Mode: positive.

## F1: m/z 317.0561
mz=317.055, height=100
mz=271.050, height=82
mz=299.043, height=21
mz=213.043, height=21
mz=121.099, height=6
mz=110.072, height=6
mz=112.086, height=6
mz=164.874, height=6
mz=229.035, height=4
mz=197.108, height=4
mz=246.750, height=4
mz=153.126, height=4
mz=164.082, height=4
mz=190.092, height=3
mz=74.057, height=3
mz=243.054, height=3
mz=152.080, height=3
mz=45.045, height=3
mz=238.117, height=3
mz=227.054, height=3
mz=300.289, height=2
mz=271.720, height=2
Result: Precursor loses CH2O2 to 271.050. Small ions: 112.086 C5H10N3+. Candidate ion formulas, none certain: C10H13N4O6S+, score 0.17. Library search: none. Retention 42.5 min.

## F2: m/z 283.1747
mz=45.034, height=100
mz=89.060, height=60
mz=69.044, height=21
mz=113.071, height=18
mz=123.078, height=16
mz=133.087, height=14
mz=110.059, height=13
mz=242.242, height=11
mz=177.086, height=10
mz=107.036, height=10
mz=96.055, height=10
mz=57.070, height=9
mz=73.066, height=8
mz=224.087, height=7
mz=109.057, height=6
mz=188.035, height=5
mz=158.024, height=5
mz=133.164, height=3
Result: Tentatively Hexaethylene glycol, OCCOCCOCCOCCOCCOCCO (C12H26O7, [M+H]+). Class: Organooxygen compounds. This scan alone may not settle the call. Estimated probability 0.68. Retention 42.6 min.
Assigned peaks: 89.060 C4H9O2+ | 57.070 C4H9+ | 45.034 C2H5O+
Possible structures for C12H26O7 [M+H]+ (probability): Hexaethylene glycol, OCCOCCOCCOCCOCCOCCO: 0.68 | none of these: 0.32

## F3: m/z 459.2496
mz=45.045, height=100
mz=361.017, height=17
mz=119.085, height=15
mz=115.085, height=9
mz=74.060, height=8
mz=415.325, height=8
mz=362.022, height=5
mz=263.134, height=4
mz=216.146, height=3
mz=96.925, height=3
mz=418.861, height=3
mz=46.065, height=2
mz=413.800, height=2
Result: Small ions: 119.085 C9H11+, 74.060 C3H8NO+. No formula scored well. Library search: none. Retention 42.6 min.

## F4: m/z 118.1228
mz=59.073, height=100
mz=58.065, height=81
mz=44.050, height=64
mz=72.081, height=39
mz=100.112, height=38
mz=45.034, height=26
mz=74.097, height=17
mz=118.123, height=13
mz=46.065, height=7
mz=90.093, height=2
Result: [M+H]+ of C6H15NO, probably N,N-Diethylethanolamine, CCN(CC)CCO. Class: Organonitrogen compounds. Estimated probability 0.80. Retention 42.7 min.
Assigned peaks: 118.123 C6H16NO+ (precursor) | 100.112 C6H14N+ | 74.097 C4H12N+ | 72.081 C4H10N+ | 58.065 C3H8N+ | 46.065 C2H8N+ | 45.034 C2H5O+ | 44.050 C2H6N+
Possible structures for C6H15NO [M+H]+ (probability): N,N-Diethylethanolamine, CCN(CC)CCO: 0.80 | none of these: 0.20

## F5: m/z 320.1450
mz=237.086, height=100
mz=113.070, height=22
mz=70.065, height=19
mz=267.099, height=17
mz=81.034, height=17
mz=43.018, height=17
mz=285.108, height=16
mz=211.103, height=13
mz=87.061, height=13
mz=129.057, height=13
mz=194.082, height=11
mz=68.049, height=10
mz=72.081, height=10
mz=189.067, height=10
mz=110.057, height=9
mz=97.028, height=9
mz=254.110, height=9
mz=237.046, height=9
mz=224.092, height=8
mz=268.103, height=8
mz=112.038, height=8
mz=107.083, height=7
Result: Precursor loses H2O + NH3 to 285.108. Small ions: 112.038 C5H6NO2+, 81.034 C5H5O+, 72.081 C4H10N+, 70.065 C4H8N+, 68.049 C4H6N+, 43.018 C2H3O+. Possible markers: 70.065 (proline immonium). No formula scored well. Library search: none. Retention 42.7 min.

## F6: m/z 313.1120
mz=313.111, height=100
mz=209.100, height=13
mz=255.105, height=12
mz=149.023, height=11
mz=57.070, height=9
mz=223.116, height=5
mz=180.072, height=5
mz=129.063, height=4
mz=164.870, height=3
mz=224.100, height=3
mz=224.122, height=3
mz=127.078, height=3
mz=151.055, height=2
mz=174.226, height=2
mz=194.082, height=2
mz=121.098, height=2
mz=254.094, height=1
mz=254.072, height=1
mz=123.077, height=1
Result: Tentative composition C10H18N4NaO6+. Estimated probability 0.76. Retention 42.8 min.
Assigned peaks: 313.111 C10H18N4NaO6+ (precursor) | 255.105 C8H16N4NaO4+ | 224.100 C8H15N3NaO3+ | 223.116 C8H16N4NaO2+ | 209.100 C7H14N4NaO2+ | 149.023 C8H5O3+ | 129.063 C3H10N2NaO2+ | 57.070 C4H9+
Possible structures for C10H18N4O6 [M+Na]+ (probability): Argininosuccinic acid, N=C(NCCCC(N)C(=O)O)NC(CC(=O)O)C(=O)O: 0.29 | NC(=O)CN(CCN(CC(N)=O)CC(=O)O)CC(=O)O: 0.12 | none of these: 0.59

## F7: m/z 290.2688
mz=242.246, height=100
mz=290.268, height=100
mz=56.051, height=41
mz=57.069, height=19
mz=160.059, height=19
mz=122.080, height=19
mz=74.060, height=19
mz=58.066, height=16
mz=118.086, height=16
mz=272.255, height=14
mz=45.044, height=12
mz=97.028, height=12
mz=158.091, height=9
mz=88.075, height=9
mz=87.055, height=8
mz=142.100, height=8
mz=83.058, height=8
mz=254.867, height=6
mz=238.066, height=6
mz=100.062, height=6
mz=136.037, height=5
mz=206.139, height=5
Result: The ion is C16H36NO3+. This scan alone may not settle the call. Estimated probability 0.92. Retention 42.9 min.
Assigned peaks: 290.268 C16H36NO3+ (precursor) | 242.246 C15H32NO+ | 118.086 C5H12NO2+ | 88.075 C4H10NO+ | 74.060 C3H8NO+ | 58.066 C3H8N+ | 57.069 C4H9+
Possible structures (probability): hydroxyhexadecanoate, CCCCCCCCCCCCCCC(O)C(=O)O as [M+NH4]+: 0.07 | 3-(dodecylamino)butane-1,2,4-triol, CCCCCCCCCCCCNC(CO)C(O)CO as [M+H]+: 0.03 | none of these: 0.90

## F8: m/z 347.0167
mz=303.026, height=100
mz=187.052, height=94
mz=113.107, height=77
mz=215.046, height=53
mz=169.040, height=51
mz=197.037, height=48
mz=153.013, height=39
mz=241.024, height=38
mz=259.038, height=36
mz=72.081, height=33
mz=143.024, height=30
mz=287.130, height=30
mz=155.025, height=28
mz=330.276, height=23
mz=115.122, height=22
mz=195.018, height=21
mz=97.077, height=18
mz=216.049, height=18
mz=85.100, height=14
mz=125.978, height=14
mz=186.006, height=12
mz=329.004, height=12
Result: Precursor loses CO2 to 303.026. Small ions: 115.122 C6H15N2+, 113.107 C6H13N2+, 97.077 C5H9N2+, 72.081 C4H10N+. No formula scored well. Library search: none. Retention 42.9 min.

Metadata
Species: Homo sapiens
Instrument: 6545 Q-TOF LC/MS
Study design: The study tests how chromatographic conditions affect compound identification in untargeted metabolomics of human samples. HILIC and reversed-phase LC were compared while varying injection volume, sample dilution, gradient length and iterative acquisition.
Dose: 15 uL injection
Data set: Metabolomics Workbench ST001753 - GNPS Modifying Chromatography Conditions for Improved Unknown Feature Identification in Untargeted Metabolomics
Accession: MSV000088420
